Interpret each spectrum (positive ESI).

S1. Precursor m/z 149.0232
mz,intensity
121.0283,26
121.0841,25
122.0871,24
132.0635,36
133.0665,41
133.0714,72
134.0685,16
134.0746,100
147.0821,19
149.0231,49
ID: Ion formula probably C8H5O3+. RT = 42 s

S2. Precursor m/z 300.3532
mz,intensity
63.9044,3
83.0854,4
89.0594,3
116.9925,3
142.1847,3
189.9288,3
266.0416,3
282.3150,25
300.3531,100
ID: Small ions: 89.0594 C4H9O2+, 83.0854 C6H11+. No formula scored well. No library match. RT = 58 s

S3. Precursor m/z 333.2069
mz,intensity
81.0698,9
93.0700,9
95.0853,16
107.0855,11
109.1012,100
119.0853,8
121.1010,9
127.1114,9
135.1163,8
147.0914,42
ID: Ion formula probably C20H29O4+. (p = 0.84). RT = 37 s.
Peak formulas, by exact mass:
81.0698 C6H9+
93.0700 C7H9+
95.0853 C7H11+
107.0855 C8H11+
109.1012 C8H13+
119.0853 C9H11+
121.1010 C9H13+
127.1114 C8H15O+
135.1163 C10H15+

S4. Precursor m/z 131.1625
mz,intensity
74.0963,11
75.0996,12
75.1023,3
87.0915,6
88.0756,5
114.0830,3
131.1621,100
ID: Neutral losses: C4H8 to 75.0996. No formula scored well. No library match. RT = 95 s

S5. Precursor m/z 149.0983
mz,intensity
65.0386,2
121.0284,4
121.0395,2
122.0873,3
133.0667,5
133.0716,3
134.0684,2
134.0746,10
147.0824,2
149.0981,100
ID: Neutral losses: HCN to 122.0873. No formula scored well. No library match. RT = 39 s

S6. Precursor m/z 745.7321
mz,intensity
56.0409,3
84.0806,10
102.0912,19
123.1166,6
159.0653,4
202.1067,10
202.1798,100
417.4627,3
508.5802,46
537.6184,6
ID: Small ions: 123.1166 C9H15+, 102.0912 C5H12NO+, 84.0806 C5H10N+. No formula scored well. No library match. RT = 88 s

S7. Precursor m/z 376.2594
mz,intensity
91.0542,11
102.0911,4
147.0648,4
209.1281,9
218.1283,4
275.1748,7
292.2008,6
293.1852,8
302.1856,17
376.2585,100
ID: Tentatively CC(C)(C)C(=O)Nc1cc(NC(=O)C(C)(C)C)cc(NC(=O)C(C)(C)C)c1 or a related isomer (C21H33N3O3, [M+H]+). (p = 0.51). RT = 46 s.
Chance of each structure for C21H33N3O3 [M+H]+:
42% CC(C)(C)C(=O)Nc1cc(NC(=O)C(C)(C)C)cc(NC(=O)C(C)(C)C)c1
5% N-[3,5-bis(2-methylbutanoylamino)phenyl]-2-methylbutanamide, CCC(C)C(=O)Nc1cc(NC(=O)C(C)CC)cc(NC(=O)C(C)CC)c1
53% not listed
Peak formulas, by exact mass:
91.0542 C7H7+
102.0911 C5H12NO+
209.1281 C11H17N2O2+
218.1283 C12H16N3O+
275.1748 C16H23N2O2+
293.1852 C16H25N2O3+ loss of C5H9N
302.1856 C17H24N3O2+ loss of C4H10O
376.2585 C21H34N3O3+ (precursor)

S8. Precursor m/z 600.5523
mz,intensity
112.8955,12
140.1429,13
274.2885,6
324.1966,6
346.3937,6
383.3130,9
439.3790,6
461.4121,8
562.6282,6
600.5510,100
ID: The ion is C35H67N8+. The selected precursor is its M+1 isotope peak. RT = 136 s

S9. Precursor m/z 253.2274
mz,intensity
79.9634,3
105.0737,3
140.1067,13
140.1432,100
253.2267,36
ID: Ion C15H29N2O+, likely [M+H]+ of C15H28N2O; structure open. (p = 0.81). RT = 101 s.
Chance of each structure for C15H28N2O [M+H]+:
28% CC1CN(C2CC(C)(C)NC(C)(C)C2)CCC1=O
72% not listed
Peak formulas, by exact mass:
140.1067 C8H14NO+
140.1432 C9H18N+
253.2267 C15H29N2O+ (precursor)

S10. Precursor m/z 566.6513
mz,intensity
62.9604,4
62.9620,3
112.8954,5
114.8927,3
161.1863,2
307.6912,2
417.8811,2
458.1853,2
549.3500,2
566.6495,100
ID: Reads as inorganic or metal-containing ion. (p = 0.65). RT = 285 s

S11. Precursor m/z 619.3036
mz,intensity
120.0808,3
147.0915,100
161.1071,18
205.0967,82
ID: Small ions: 161.1071 C10H13N2+, 147.0915 C9H11N2+. No formula scored well. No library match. RT = 37 s

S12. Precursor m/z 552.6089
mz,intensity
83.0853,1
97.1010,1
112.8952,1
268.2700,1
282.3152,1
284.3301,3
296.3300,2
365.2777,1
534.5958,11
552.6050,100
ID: Ion C37H78NO+, likely [M+H]+ of C37H77NO; structure open. (p = 0.88). RT = 86 s.
Chance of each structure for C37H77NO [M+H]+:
6% CCCCCCCCCCCCCCCCCCN(C)CC(O)CCCCCCCCCCCCCCCC (in silico)
4% CCCCCCCCCCCCCCCCCCCNCC(O)CCCCCCCCCCCCCCCC (in silico)
90% not listed
Peak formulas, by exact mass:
83.0853 C6H11+
97.1010 C7H13+
282.3152 C19H40N+
534.5958 C37H76N+ loss of H2O
552.6050 C37H78NO+ (precursor)

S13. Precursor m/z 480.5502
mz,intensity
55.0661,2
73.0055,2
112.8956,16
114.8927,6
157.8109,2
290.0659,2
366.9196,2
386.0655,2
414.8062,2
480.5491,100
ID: Reads as inorganic or metal-containing ion. (p = 0.65). RT = 207 s

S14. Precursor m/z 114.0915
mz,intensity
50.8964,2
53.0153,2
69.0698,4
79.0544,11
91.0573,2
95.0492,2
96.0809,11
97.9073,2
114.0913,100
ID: Tentatively Caprolactam, OC1=NCCCCC1 or a related isomer (C6H11NO, [M+H]+). (p = 0.54). RT = 118 s.
Chance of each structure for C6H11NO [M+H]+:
30% Caprolactam, OC1=NCCCCC1
6% 2-iminocyclohexan-1-ol, N=C1CCCCC1O
5% 4-aminocyclohex-3-en-1-ol, NC1=CCC(O)CC1
5% Cyclohexanone oxime, ON=C1CCCCC1
54% not listed
Peak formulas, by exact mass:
69.0698 C5H9+ loss of CH3NO
79.0544 C6H7+ loss of H2O + NH3
96.0809 C6H10N+ loss of H2O
114.0913 C6H12NO+ (precursor)

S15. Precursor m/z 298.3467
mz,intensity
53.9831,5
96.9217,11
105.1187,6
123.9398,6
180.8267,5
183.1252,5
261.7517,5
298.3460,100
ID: Ion formula probably C20H44N+. RT = 138 s

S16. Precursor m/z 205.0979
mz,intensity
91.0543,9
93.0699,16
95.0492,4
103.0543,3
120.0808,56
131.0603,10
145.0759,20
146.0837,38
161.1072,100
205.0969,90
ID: Ion C11H13N2O2+, likely [M+H]+ of C11H12N2O2; structure open. (p = 0.89). RT = 34 s.
Chance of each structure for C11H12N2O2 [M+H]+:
40% methyl 5,6-dimethylbenzimidazole-1-carboxylate, COC(=O)n1cnc2cc(C)c(C)cc21
4% Cc1cc2nc(C)n(C(=O)O)c2cc1C (in silico)
56% not listed
Peak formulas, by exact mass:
91.0543 C7H7+
93.0699 C7H9+
120.0808 C8H10N+ loss of C3H3NO2
131.0603 C8H7N2+ loss of C3H6O2
145.0759 C9H9N2+ loss of C2H4O2
146.0837 C9H10N2+•
161.1072 C10H13N2+ loss of CO2
205.0969 C11H13N2O2+ (precursor)

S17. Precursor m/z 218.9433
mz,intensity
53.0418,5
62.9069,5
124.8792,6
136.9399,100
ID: Reads as inorganic or metal-containing ion. (p = 0.65). RT = 309 s

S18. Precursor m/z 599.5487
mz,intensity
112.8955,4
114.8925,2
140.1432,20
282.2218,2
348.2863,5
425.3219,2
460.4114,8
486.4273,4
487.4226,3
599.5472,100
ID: Ion C35H67N8+, likely [M+H]+ of C35H66N8; structure open. Likely class: Organonitrogen compounds. (p = 0.85). RT = 135 s.
Chance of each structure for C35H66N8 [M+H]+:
25% CC(C)(C)CC(C)(C)Nc1nc2nc(n1)N(C1CC(C)(C)NC(C)(C)C1)CCCCCCN2C1CC(C)(C)NC(C)(C)C1
6% Cc1nc(NC2CCCCC2)nc(N(CCCCCCN(C)C2CC(C)(C)NC(C)(C)C2)C2CC(C)(C)NC(C)(C)C2)n1
69% not listed
Peak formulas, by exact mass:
140.1432 C9H18N+
282.2218 C20H28N+
348.2863 C18H34N7+
460.4114 C26H50N7+
486.4273 C28H52N7+
487.4226 C27H51N8+
599.5472 C35H67N8+ (precursor)

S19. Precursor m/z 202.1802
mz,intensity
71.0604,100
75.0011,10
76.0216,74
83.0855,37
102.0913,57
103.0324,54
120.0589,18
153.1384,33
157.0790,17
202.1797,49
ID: Ion C11H24NO2+, likely [M+H]+ of C11H23NO2; structure open. Some main peaks are unassigned, so the spectrum may be mixed. RT = 95 s

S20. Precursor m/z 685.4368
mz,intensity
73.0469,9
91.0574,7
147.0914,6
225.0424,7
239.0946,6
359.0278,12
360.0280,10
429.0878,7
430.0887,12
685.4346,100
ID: Reads as siloxane background ion. (p = 0.95). RT = 41 s

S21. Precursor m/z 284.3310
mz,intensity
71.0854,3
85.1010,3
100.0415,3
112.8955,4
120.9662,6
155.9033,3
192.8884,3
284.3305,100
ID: The ion is C19H42N+. A better scan would help confirm this. RT = 77 s

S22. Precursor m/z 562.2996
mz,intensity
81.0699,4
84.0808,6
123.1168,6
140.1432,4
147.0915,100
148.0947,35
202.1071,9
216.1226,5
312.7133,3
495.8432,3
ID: Small ions: 147.0915 C9H11N2+, 123.1168 C9H15+, 84.0808 C5H10N+. No formula scored well. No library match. RT = 50 s

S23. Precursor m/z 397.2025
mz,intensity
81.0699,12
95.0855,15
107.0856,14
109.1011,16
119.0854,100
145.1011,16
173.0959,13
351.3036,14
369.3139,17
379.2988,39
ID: Ion formula probably C24H29O5+. A better scan would help confirm this. (p = 0.84). RT = 35 s.
Chance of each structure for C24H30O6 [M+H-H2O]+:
15% Dimethyldibenzylidene sorbitol, Cc1ccc(C2OC3COC(c4ccc(C)c(C)c4)OC3C(C(O)CO)O2)cc1C
5% Cc1ccc(C)c(C2OC3COC(c4cc(C)ccc4C)OC3C(C(O)CO)O2)c1
80% not listed
Peak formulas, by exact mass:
81.0699 C6H9+
95.0855 C7H11+
107.0856 C8H11+
109.1011 C8H13+
119.0854 C9H11+
145.1011 C11H13+
173.0959 C12H13O+

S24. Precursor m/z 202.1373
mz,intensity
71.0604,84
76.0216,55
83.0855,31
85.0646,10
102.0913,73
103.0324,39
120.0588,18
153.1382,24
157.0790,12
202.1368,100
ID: Ion formula probably C9H20N3S+. (p = 0.64). RT = 97 s.
Peak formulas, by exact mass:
71.0604 C3H7N2+
76.0216 C2H6NS+
83.0855 C6H11+
103.0324 C3H7N2S+ loss of C6H13N
120.0588 C3H10N3S+ loss of C6H10
153.1382 C9H17N2+ loss of H3NS
157.0790 C7H13N2S+ loss of C2H7N
202.1368 C9H20N3S+ (precursor)

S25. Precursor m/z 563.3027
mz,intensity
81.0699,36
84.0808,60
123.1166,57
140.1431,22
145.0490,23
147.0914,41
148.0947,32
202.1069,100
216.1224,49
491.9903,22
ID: Small ions: 147.0914 C9H11N2+, 140.1431 C9H18N+, 123.1166 C9H15+, 84.0808 C5H10N+, 81.0699 C6H9+. Possible markers: 84.0808 (lysine or pipecolate immonium). No formula scored well. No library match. RT = 50 s

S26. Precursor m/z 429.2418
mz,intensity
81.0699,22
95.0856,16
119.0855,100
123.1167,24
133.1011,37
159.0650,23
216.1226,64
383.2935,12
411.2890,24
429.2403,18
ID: Small ions: 133.1011 C10H13+, 123.1167 C9H15+, 119.0855 C9H11+, 95.0856 C7H11+, 81.0699 C6H9+. Formula candidates: C21H37N2O5S+ 0.44. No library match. RT = 31 s

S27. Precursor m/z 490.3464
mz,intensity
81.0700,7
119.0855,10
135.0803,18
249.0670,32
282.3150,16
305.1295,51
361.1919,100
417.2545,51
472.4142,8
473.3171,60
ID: Ion formula probably C29H49NO3P+. Likely class: Benzene and substituted derivatives. (p = 0.78). RT = 32 s.
Chance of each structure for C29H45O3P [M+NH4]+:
30% bis(2,4-ditert-butylphenyl) methyl phosphite, COP(Oc1ccc(C(C)(C)C)cc1C(C)(C)C)Oc1ccc(C(C)(C)C)cc1C(C)(C)C
11% CC(C)(C)c1ccc(OP(C)(=O)Oc2ccc(C(C)(C)C)cc2C(C)(C)C)c(C(C)(C)C)c1
59% not listed
Peak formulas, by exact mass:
81.0700 C6H9+
119.0855 C9H11+
249.0670 C13H14O3P+
282.3150 C19H40N+
305.1295 C17H22O3P+
361.1919 C21H30O3P+
417.2545 C25H38O3P+ loss of C4H11N
473.3171 C29H46O3P+ loss of NH3

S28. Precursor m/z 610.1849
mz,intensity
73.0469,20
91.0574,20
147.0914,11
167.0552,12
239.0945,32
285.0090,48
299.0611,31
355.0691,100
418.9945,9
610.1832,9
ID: Reads as siloxane background ion. (p = 0.95). RT = 42 s

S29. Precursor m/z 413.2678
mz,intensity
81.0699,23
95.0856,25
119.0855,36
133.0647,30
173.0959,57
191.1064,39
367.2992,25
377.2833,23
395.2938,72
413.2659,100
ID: Small ions: 119.0855 C9H11+, 95.0856 C7H11+, 81.0699 C6H9+. No formula scored well. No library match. RT = 31 s

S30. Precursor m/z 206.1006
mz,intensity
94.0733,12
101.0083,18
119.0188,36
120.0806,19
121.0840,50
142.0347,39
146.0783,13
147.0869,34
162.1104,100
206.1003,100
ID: The ion is C11H13N2O2+. The selected precursor is its M+1 isotope peak. RT = 42 s

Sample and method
Acquired on: Thermo Fusion
Run type: standard
Material: metabolite standards
Method: positive ion mode
Project: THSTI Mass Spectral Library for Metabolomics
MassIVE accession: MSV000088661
